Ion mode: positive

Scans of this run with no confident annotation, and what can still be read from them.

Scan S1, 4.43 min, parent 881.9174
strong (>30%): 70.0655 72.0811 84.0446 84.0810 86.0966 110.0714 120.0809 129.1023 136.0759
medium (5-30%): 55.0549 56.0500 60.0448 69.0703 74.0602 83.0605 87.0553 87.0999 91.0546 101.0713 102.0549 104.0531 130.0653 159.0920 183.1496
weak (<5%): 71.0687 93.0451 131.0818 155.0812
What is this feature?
Low-mass fragments fit 159.0920 C10H11N2+, 136.0759 C8H10NO+, 130.0653 C9H8N+, 129.1023 C6H13N2O+, 120.0809 C8H10N+, 110.0714 C5H8N3+, 102.0549 C4H8NO2+, 101.0713 C4H9N2O+, 91.0546 C7H7+, 87.0553 C3H7N2O+, 86.0966 C5H12N+, 84.0810 C5H10N+, 84.0446 C4H6NO+, 83.0605 C4H7N2+, 74.0602 C3H8NO+, 72.0811 C4H10N+, 70.0655 C4H8N+, 69.0703 C5H9+, 60.0448 C2H6NO+, 56.0500 C3H6N+, 55.0549 C4H7+.

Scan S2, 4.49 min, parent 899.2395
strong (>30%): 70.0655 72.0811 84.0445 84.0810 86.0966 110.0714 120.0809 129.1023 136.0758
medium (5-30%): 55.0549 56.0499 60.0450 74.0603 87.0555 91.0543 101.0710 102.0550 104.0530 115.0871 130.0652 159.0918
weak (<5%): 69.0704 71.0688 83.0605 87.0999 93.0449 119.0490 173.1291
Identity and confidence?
Low-mass fragments fit 159.0918 C10H11N2+, 136.0758 C8H10NO+, 130.0652 C9H8N+, 129.1023 C6H13N2O+, 120.0809 C8H10N+, 115.0871 C5H11N2O+, 110.0714 C5H8N3+, 102.0550 C4H8NO2+, 101.0710 C4H9N2O+, 91.0543 C7H7+, 87.0555 C3H7N2O+, 86.0966 C5H12N+, 84.0810 C5H10N+, 84.0445 C4H6NO+, 74.0603 C3H8NO+, 72.0811 C4H10N+, 70.0655 C4H8N+, 60.0450 C2H6NO+, 56.0499 C3H6N+, 55.0549 C4H7+.

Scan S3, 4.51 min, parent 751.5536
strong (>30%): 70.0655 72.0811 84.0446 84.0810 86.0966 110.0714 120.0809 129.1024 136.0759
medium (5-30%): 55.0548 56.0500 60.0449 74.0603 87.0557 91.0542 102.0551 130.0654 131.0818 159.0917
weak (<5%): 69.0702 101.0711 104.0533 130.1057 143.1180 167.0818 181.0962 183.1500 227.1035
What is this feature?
Low-mass fragments fit 159.0917 C10H11N2+, 136.0759 C8H10NO+, 131.0818 C5H11N2O2+, 130.0654 C9H8N+, 129.1024 C6H13N2O+, 120.0809 C8H10N+, 110.0714 C5H8N3+, 102.0551 C4H8NO2+, 91.0542 C7H7+, 87.0557 C3H7N2O+, 86.0966 C5H12N+, 84.0810 C5H10N+, 84.0446 C4H6NO+, 74.0603 C3H8NO+, 72.0811 C4H10N+, 70.0655 C4H8N+, 60.0449 C2H6NO+, 56.0500 C3H6N+, 55.0548 C4H7+.

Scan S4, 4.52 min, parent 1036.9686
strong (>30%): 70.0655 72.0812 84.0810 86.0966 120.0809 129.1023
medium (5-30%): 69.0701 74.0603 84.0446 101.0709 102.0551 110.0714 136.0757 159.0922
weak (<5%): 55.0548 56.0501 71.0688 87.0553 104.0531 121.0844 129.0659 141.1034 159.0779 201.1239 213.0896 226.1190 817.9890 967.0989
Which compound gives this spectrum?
Low-mass fragments fit 159.0922 C10H11N2+, 136.0757 C8H10NO+, 129.1023 C6H13N2O+, 120.0809 C8H10N+, 110.0714 C5H8N3+, 102.0551 C4H8NO2+, 101.0709 C4H9N2O+, 86.0966 C5H12N+, 84.0810 C5H10N+, 84.0446 C4H6NO+, 74.0603 C3H8NO+, 72.0812 C4H10N+, 70.0655 C4H8N+, 69.0701 C5H9+.

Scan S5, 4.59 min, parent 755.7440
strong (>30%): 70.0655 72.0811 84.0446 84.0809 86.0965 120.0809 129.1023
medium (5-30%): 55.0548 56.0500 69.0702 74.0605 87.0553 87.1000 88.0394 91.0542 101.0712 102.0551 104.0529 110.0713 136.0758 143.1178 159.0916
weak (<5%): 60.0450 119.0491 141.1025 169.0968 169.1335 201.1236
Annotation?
Low-mass fragments fit 159.0916 C10H11N2+, 143.1178 C7H15N2O+, 136.0758 C8H10NO+, 129.1023 C6H13N2O+, 120.0809 C8H10N+, 110.0713 C5H8N3+, 102.0551 C4H8NO2+, 101.0712 C4H9N2O+, 91.0542 C7H7+, 88.0394 C3H6NO2+, 87.0553 C3H7N2O+, 86.0965 C5H12N+, 84.0809 C5H10N+, 84.0446 C4H6NO+, 74.0605 C3H8NO+, 72.0811 C4H10N+, 70.0655 C4H8N+, 69.0702 C5H9+, 56.0500 C3H6N+, 55.0548 C4H7+.

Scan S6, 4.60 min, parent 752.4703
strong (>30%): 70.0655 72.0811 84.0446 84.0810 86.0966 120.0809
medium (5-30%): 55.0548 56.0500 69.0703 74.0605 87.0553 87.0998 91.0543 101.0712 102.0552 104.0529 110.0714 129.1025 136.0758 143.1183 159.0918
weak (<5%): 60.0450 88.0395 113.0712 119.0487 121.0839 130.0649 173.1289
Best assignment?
Low-mass fragments fit 159.0918 C10H11N2+, 143.1183 C7H15N2O+, 136.0758 C8H10NO+, 129.1025 C6H13N2O+, 120.0809 C8H10N+, 110.0714 C5H8N3+, 102.0552 C4H8NO2+, 101.0712 C4H9N2O+, 91.0543 C7H7+, 87.0553 C3H7N2O+, 86.0966 C5H12N+, 84.0810 C5H10N+, 84.0446 C4H6NO+, 74.0605 C3H8NO+, 72.0811 C4H10N+, 70.0655 C4H8N+, 69.0703 C5H9+, 56.0500 C3H6N+, 55.0548 C4H7+.

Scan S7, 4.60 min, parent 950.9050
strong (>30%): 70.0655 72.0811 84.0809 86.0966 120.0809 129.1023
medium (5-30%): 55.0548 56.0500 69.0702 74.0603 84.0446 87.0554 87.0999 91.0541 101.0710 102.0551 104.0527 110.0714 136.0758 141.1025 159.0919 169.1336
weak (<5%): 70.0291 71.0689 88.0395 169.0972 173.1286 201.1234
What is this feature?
Low-mass fragments fit 169.1336 C9H17N2O+, 159.0919 C10H11N2+, 141.1025 C7H13N2O+, 136.0758 C8H10NO+, 129.1023 C6H13N2O+, 120.0809 C8H10N+, 110.0714 C5H8N3+, 102.0551 C4H8NO2+, 101.0710 C4H9N2O+, 91.0541 C7H7+, 87.0554 C3H7N2O+, 86.0966 C5H12N+, 84.0809 C5H10N+, 84.0446 C4H6NO+, 74.0603 C3H8NO+, 72.0811 C4H10N+, 70.0655 C4H8N+, 69.0702 C5H9+, 56.0500 C3H6N+, 55.0548 C4H7+.

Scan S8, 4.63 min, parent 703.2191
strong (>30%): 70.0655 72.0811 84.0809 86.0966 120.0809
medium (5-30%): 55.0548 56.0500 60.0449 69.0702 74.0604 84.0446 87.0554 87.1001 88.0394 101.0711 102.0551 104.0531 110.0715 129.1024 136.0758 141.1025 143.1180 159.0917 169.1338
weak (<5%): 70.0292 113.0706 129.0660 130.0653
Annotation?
Tentative formulas, best first: C29H39N2O18+, score 0.54. If C29H39N2O18+: fragments: 169.1338 C9H17N2O+, 159.0917 C10H11N2+, 143.1180 C7H15N2O+, 141.1025 C7H13N2O+, 136.0758 C8H10NO+, 130.0653 C9H8N+, 129.1024 C6H13N2O+, 129.0660 C5H9N2O2+, 120.0809 C8H10N+, 113.0706 C5H9N2O+, 102.0551 C4H8NO2+, 101.0711 C4H9N2O+, 88.0394 C3H6NO2+, 87.0554 C3H7N2O+, 86.0966 C5H12N+, 84.0809 C5H10N+, 84.0446 C4H6NO+, 74.0604 C3H8NO+, 72.0811 C4H10N+, 70.0655 C4H8N+, 69.0702 C5H9+, 60.0449 C2H6NO+, 56.0500 C3H6N+, 55.0548 C4H7+.
